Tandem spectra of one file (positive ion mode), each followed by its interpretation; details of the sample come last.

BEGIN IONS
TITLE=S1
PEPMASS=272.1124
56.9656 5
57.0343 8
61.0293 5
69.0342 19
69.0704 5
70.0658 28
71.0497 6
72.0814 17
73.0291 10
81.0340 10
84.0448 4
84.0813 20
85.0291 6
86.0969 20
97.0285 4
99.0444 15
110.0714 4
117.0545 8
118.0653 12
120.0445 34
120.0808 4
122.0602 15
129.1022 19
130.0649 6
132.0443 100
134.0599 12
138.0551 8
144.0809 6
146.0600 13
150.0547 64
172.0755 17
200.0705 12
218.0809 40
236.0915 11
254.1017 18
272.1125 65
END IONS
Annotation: [M+H]+ of C12H17NO6, probably O=C(O)c1ccccc1NCC(O)C(O)C(O)CO. Class: Benzene and substituted derivatives. Collision energy 27.5.
Possible structures for C12H17NO6 [M+H]+ (probability): O=C(O)c1ccccc1NCC(O)C(O)C(O)CO, p=71% | other, p=29%
Peak assignments: m/z 57.0343 C3H5O+ | m/z 61.0293 C2H5O2+ | m/z 69.0342 C4H5O+ | m/z 69.0704 C5H9+ | m/z 70.0658 C4H8N+ | m/z 71.0497 C4H7O+ | m/z 72.0814 C4H10N+ | m/z 73.0291 C3H5O2+ | m/z 81.0340 C5H5O+ | m/z 84.0813 C5H10N+ | m/z 85.0291 C4H5O2+ | m/z 86.0969 C5H12N+ | m/z 97.0285 C5H5O2+ | m/z 99.0444 C5H7O2+ | m/z 117.0545 C5H9O3+ | m/z 118.0653 C8H8N+ | m/z 120.0445 C7H6NO+ | m/z 120.0808 C8H10N+ | m/z 122.0602 C7H8NO+ | m/z 130.0649 C9H8N+ | m/z 132.0443 C8H6NO+ | m/z 134.0599 C8H8NO+ | m/z 138.0551 C7H8NO2+ (piece *Nc1ccccc1C(=O)O) | m/z 144.0809 C10H10N+ | m/z 146.0600 C9H8NO+ | m/z 150.0547 C8H8NO2+ (piece *CNc1ccccc1C(=O)O) | m/z 172.0755 C11H10NO+ | m/z 200.0705 C12H10NO2+ (H8O4 lost) | m/z 218.0809 C12H12NO3+ (3 H2O lost) | m/z 236.0915 C12H14NO4+ (2 H2O lost) | m/z 254.1017 C12H16NO5+ (H2O lost) | m/z 272.1125 C12H18NO6+ (precursor)

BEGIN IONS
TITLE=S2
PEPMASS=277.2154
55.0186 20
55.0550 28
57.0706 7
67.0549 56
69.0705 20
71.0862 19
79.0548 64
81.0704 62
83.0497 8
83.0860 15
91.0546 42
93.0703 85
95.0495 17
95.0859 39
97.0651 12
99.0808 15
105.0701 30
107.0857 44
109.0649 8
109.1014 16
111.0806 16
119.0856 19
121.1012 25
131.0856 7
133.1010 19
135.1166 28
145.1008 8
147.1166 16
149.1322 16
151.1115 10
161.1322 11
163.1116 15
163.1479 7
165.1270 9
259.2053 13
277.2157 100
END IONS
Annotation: Tentatively the lipid FA 18:3;O (C18H30O3, [M+H-H2O]+). Collision energy 27.5.
Peak assignments: m/z 55.0186 C3H3O+ | m/z 55.0550 C4H7+ | m/z 57.0706 C4H9+ | m/z 67.0549 C5H7+ | m/z 69.0705 C5H9+ | m/z 71.0862 C5H11+ | m/z 79.0548 C6H7+ | m/z 81.0704 C6H9+ | m/z 83.0497 C5H7O+ | m/z 83.0860 C6H11+ | m/z 91.0546 C7H7+ | m/z 93.0703 C7H9+ | m/z 95.0495 C6H7O+ | m/z 95.0859 C7H11+ | m/z 97.0651 C6H9O+ | m/z 99.0808 C6H11O+ | m/z 105.0701 C8H9+ | m/z 107.0857 C8H11+ | m/z 109.0649 C7H9O+ | m/z 109.1014 C8H13+ | m/z 111.0806 C7H11O+ | m/z 119.0856 C9H11+ | m/z 121.1012 C9H13+ | m/z 131.0856 C10H11+ | m/z 133.1010 C10H13+ | m/z 135.1166 C10H15+ | m/z 145.1008 C11H13+ | m/z 147.1166 C11H15+ | m/z 149.1322 C11H17+ | m/z 151.1115 C10H15O+ | m/z 161.1322 C12H17+ | m/z 163.1116 C11H15O+ | m/z 163.1479 C12H19+ | m/z 165.1270 C11H17O+ | m/z 259.2053 C18H27O+ (H2O lost) | m/z 277.2157 C18H29O2+ (precursor)

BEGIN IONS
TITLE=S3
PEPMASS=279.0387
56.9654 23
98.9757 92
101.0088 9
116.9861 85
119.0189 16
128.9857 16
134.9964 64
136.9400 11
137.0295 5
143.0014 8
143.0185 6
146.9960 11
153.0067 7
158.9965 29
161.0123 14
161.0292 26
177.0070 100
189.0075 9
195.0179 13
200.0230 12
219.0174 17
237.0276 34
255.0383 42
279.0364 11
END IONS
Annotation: Likely calcium adduct ion: CaC8H15O8+. Collision energy 27.5.

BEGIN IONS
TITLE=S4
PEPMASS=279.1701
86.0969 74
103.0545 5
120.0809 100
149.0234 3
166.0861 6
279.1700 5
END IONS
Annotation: Tentatively H-Phe-Leu-OH, CC(C)CC(NC(=O)C(N)Cc1ccccc1)C(=O)O or a related isomer (C15H22N2O3, [M+H]+). Class: Carboxylic acids and derivatives. Collision energy 27.5.
Peak assignments: m/z 86.0969 C5H12N+ | m/z 103.0545 C8H7+ | m/z 120.0809 C8H10N+ | m/z 166.0861 C9H12NO2+ | m/z 279.1700 C15H23N2O3+ (precursor)

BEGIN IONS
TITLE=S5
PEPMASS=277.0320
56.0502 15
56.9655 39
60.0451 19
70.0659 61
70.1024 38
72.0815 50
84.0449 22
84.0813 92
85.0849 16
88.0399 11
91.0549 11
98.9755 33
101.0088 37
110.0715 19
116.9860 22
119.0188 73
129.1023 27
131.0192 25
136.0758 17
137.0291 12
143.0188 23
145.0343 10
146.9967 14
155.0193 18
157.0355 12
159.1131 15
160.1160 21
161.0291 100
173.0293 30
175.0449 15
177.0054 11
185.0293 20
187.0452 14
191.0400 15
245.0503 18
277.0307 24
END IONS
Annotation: By mass alone: 110.0715 C5H8N3+, 91.0549 C7H7+, 88.0399 C3H6NO2+, 84.0449 C4H6NO+. Often a marker: 110.0715 (histidine immonium), 84.0449 (glutamate or glutamine fragment); isomers are possible. Collision energy 27.5.

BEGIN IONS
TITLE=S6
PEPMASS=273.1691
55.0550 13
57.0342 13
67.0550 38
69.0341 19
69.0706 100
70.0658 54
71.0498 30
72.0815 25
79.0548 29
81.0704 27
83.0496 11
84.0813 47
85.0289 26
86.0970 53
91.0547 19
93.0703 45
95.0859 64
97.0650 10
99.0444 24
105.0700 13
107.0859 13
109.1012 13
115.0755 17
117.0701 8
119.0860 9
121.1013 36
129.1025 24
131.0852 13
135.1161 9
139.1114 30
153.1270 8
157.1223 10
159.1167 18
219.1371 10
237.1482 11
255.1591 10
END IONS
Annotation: Mass differences fit H2O to 255.1591, 2 H2O to 237.1482. By mass alone: 157.1223 C9H17O2+, 129.1025 C6H13N2O+, 121.1013 C9H13+, 119.0860 C9H11+, 117.0701 C9H9+, 115.0755 C6H11O2+, 109.1012 C8H13+, 107.0859 C8H11+, 105.0700 C8H9+, 99.0444 C5H7O2+, 97.0650 C6H9O+, 95.0859 C7H11+, 93.0703 C7H9+, 91.0547 C7H7+, 86.0970 C5H12N+, 85.0289 C4H5O2+, 84.0813 C5H10N+, 83.0496 C5H7O+, 81.0704 C6H9+, 79.0548 C6H7+, 69.0341 C4H5O+. Often a marker: 91.0547 (benzyl or tropylium), 86.0970 (leucine or isoleucine immonium), 84.0813 (lysine or pipecolate immonium); isomers are possible. Collision energy 27.5.

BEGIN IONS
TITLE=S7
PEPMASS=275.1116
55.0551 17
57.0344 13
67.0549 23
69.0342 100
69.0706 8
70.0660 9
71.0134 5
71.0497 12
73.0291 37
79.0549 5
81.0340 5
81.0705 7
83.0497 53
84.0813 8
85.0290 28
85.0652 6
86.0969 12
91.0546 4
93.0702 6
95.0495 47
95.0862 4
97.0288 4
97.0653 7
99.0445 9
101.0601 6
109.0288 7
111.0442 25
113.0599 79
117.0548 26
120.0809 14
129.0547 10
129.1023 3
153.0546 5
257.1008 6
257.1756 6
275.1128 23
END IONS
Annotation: Mass differences fit C6H10O5 to 113.0599, C6H12O6 to 95.0495. By mass alone: 129.0547 C6H9O3+, 120.0809 C8H10N+, 117.0548 C5H9O3+, 113.0599 C6H9O2+, 111.0442 C6H7O2+, 109.0288 C6H5O2+, 101.0601 C5H9O2+, 99.0445 C5H7O2+, 97.0653 C6H9O+, 95.0495 C6H7O+, 93.0702 C7H9+, 86.0969 C5H12N+, 85.0652 C5H9O+, 85.0290 C4H5O2+, 84.0813 C5H10N+, 83.0497 C5H7O+, 81.0705 C6H9+, 81.0340 C5H5O+, 73.0291 C3H5O2+, 71.0497 C4H7O+. Collision energy 27.5.

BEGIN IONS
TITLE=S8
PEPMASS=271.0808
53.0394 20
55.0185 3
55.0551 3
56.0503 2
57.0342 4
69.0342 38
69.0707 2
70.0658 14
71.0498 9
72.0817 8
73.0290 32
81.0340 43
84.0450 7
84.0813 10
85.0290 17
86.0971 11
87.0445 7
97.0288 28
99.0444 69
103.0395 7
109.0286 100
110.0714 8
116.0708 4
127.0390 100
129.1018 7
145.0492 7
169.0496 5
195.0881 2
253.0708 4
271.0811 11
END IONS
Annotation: Mass differences fit C6H10O5 to 109.0286. By mass alone: 169.0496 C8H9O4+, 127.0390 C6H7O3+, 110.0714 C5H8N3+, 109.0286 C6H5O2+, 103.0395 C4H7O3+, 99.0444 C5H7O2+, 97.0288 C5H5O2+, 87.0445 C4H7O2+, 85.0290 C4H5O2+, 84.0813 C5H10N+, 84.0450 C4H6NO+, 81.0340 C5H5O+, 73.0290 C3H5O2+, 71.0498 C4H7O+, 70.0658 C4H8N+. Collision energy 27.5.

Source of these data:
Organism listed for the study: Polygonatum cyrtonema
Acquired on: Q Exactive
Project: Reference metabolome of Polygonatum cyrtonema, several tissues, redundant spectra removed
